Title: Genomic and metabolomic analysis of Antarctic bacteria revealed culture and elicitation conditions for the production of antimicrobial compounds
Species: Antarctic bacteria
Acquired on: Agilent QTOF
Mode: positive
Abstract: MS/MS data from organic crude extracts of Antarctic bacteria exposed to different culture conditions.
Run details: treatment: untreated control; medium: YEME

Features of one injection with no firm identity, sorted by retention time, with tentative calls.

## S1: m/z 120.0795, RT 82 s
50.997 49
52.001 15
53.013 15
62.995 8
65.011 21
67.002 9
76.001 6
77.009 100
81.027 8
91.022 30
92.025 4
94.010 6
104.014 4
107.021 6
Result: Best ion formula, uncertain: C8H10N+. A better scan would help confirm this. Much of the strong signal is not assigned to this ion.

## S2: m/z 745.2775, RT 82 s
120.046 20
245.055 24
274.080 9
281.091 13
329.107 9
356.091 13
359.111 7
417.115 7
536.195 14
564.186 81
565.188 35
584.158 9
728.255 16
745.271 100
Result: Precursor loses NH3 to 728.255. Formula candidates: C36H45N2O15+ (score 0.21, explains 94%); C29H50N2O18P+ (score 0.10, explains 100%).

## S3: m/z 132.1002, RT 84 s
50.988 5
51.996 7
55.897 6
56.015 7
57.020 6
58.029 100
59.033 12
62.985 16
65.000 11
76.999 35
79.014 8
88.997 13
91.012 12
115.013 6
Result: Best ion formula, uncertain: C6H14NO2+. A better scan would help confirm this. (p = 0.70).
Peak assignments: 58.029 C2H4NO+

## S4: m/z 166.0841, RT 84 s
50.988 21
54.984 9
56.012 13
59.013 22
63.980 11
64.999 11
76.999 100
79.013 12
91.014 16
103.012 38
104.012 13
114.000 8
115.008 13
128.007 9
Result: By mass alone: 59.013 C2H3O2+, 56.012 C2H2NO+.

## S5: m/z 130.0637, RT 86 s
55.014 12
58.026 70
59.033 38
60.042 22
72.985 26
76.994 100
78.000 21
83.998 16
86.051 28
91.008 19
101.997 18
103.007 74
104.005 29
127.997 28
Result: Best ion formula, uncertain: C9H8N+. A better scan would help confirm this.

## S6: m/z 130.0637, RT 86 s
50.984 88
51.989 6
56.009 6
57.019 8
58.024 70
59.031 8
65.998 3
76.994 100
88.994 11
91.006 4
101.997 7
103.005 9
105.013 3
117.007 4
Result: Ion formula C9H8N+; adduct and structure open. A better scan would help confirm this. Much of the strong signal is not assigned to this ion.

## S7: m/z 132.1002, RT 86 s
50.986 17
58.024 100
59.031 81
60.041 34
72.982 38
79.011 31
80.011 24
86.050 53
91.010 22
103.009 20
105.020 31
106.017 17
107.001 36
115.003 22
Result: Best ion formula, uncertain: C6H14NO2+. A better scan would help confirm this. Much of the strong signal is not assigned to this ion.

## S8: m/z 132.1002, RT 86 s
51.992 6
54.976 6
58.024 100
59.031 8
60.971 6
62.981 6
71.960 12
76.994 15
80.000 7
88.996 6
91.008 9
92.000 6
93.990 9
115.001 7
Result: Best ion formula, uncertain: C6H14NO2+. Much of the strong signal is not assigned to this ion.

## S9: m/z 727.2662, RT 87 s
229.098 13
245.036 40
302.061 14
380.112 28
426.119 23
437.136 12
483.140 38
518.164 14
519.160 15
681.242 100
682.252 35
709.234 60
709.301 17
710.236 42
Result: Precursor loses NH3 to 710.236. Formula candidates: C31H43N4O16+ (score 0.16, explains 95%); C40H43N2O9S+ (score 0.09, explains 95%).

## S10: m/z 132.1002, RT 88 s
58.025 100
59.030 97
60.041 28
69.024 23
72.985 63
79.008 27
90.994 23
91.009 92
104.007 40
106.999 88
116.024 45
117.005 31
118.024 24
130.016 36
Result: Best ion formula, uncertain: C6H14NO2+. A better scan would help confirm this. Much of the strong signal is not assigned to this ion.

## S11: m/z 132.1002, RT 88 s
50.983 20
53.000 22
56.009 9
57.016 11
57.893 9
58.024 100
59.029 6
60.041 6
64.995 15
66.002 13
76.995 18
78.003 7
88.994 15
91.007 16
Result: Best ion formula, uncertain: C6H14NO2+. Much of the strong signal is not assigned to this ion.

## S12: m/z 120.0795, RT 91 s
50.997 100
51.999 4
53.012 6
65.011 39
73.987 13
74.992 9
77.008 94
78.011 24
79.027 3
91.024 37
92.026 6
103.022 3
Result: Best ion formula, uncertain: C8H10N+. A better scan would help confirm this. Much of the strong signal is not assigned to this ion.

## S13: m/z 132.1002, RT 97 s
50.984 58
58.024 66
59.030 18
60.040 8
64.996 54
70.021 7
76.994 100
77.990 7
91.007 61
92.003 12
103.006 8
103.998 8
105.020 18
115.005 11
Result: Best ion formula, uncertain: C6H14NO2+. Much of the strong signal is not assigned to this ion.

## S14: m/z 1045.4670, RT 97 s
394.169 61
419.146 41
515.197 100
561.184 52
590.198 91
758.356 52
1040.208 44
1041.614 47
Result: C46H77O26+; most likely C23H38O13 as [2M+H]+. No structure assigned. This ion alone may not settle the call. (p = 0.86)

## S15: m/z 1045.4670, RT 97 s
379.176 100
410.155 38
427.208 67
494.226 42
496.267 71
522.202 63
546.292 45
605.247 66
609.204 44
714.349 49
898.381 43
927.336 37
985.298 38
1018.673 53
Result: C46H77O26+; most likely C23H38O13 as [2M+H]+. No structure assigned. Class: Carboxylic acids and derivatives. This ion alone may not settle the call. (p = 0.85).
Peak assignments: 609.204 C25H37O17+; 605.247 C27H41O15+; 379.176 C20H27O7+

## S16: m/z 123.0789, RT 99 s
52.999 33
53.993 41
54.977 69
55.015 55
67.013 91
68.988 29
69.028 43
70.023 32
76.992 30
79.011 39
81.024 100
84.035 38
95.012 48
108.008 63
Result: Best ion formula, uncertain: C8H11O+. A better scan would help confirm this. Much of the strong signal is not assigned to this ion.

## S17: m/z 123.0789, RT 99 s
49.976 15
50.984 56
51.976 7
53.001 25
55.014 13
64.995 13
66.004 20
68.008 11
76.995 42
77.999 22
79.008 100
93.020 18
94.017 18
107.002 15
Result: Best ion formula, uncertain: C8H11O+. A better scan would help confirm this. Much of the strong signal is not assigned to this ion.

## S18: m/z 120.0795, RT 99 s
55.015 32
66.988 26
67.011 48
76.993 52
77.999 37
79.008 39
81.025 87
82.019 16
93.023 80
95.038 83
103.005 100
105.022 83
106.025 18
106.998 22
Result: Ion formula C8H10N+; adduct and structure open. A better scan would help confirm this. Much of the strong signal is not assigned to this ion.

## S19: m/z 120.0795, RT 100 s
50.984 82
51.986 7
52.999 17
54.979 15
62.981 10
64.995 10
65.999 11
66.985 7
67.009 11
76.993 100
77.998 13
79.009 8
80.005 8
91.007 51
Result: Ion formula C8H10N+; adduct and structure open. A better scan would help confirm this. Much of the strong signal is not assigned to this ion.

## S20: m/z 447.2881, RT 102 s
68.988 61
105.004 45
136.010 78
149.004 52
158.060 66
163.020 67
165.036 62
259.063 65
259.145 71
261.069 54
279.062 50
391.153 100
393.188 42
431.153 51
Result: Best ion formula, uncertain: C21H44NaO8+. This ion alone may not settle the call.

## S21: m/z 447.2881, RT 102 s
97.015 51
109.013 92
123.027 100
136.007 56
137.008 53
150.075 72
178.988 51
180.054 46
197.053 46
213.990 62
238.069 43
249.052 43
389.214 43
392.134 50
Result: Best ion formula, uncertain: C21H44NaO8+. This ion alone may not settle the call.

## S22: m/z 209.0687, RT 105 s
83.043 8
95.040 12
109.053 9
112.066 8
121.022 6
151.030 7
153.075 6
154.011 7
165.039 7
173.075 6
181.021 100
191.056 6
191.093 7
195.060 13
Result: Best ion formula, uncertain: C13H9N2O+. A better scan would help confirm this.

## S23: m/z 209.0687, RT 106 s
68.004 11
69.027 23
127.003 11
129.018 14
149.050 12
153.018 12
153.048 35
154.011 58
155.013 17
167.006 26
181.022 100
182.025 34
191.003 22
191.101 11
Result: Best ion formula, uncertain: C13H9N2O+. A better scan would help confirm this. Much of the strong signal is not assigned to this ion.

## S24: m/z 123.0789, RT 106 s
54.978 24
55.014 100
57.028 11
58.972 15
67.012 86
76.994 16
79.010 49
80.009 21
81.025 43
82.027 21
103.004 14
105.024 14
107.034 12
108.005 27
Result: Best ion formula, uncertain: C8H11O+. A better scan would help confirm this. Much of the strong signal is not assigned to this ion.

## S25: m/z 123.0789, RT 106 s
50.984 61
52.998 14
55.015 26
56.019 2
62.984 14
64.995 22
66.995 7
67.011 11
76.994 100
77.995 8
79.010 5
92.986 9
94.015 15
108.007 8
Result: Best ion formula, uncertain: C8H11O+. A better scan would help confirm this. Much of the strong signal is not assigned to this ion.

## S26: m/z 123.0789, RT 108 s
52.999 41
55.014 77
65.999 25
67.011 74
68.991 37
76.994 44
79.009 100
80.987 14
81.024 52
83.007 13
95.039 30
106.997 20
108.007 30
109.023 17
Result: Best ion formula, uncertain: C8H11O+. A better scan would help confirm this. Much of the strong signal is not assigned to this ion.

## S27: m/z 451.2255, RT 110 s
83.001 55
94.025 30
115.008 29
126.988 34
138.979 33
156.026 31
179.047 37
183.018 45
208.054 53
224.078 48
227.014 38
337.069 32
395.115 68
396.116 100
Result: Best ion formula, uncertain: C22H36NaO8+. This ion alone may not settle the call. Much of the strong signal is not assigned to this ion.

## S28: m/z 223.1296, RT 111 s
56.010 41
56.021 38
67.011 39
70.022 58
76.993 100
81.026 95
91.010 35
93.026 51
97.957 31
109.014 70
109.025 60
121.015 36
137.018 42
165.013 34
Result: Best ion formula, uncertain: C11H20NaO3+. This ion alone may not settle the call. Much of the strong signal is not assigned to this ion.

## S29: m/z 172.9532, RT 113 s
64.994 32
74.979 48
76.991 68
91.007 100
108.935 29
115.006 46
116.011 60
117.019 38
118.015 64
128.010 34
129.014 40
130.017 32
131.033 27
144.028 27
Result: Best ion formula, uncertain: C7H3Cl2O+. A better scan would help confirm this. Much of the strong signal is not assigned to this ion.
